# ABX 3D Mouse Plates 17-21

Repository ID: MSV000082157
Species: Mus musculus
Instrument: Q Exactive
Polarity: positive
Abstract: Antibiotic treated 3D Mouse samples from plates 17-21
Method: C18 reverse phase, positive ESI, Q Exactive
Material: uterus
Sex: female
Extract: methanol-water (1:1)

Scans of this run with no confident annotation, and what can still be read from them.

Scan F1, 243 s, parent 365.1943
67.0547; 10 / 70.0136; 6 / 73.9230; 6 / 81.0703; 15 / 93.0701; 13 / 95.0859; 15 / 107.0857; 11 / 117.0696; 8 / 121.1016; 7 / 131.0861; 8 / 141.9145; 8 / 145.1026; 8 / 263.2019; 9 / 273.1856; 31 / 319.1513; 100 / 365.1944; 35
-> Ion formula probably C18H30NaO6+.
Fragment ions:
- 67.0547 = C5H7+
- 81.0703 = C6H9+
- 93.0701 = C7H9+
- 95.0859 = C7H11+
- 107.0857 = C8H11+
- 117.0696 = C9H9+
- 121.1016 = C9H13+
- 131.0861 = C10H11+
- 273.1856 = C18H25O2+ (loss of H5NaO4)
- 319.1513 = C16H24NaO5+ (loss of C2H6O)
- 365.1944 = C18H30NaO6+ (precursor)

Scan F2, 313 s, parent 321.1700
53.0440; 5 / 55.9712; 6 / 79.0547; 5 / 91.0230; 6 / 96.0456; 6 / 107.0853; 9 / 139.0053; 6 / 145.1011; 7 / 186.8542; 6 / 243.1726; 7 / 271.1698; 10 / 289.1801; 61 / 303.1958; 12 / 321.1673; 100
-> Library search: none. Formula candidates: C18H25O5+ 0.72. The first would be C18H24O5 as [M+H]+. Assuming C18H25O5+: peaks explained: 145.1011 C11H13+, 107.0853 C8H11+, 79.0547 C6H7+.

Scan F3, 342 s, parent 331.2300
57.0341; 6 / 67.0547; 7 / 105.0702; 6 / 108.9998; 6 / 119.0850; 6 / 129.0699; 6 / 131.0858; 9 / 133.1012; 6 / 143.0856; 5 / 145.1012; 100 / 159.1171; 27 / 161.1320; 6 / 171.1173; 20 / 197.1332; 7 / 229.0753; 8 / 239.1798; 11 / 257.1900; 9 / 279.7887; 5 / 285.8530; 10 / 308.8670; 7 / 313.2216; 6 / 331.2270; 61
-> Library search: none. Formula candidates: C18H35O3S+ 0.48. Small ions: 131.0858 C10H11+, 129.0699 C10H9+, 119.0850 C9H11+, 105.0702 C8H9+, 67.0547 C5H7+, 57.0341 C3H5O+.
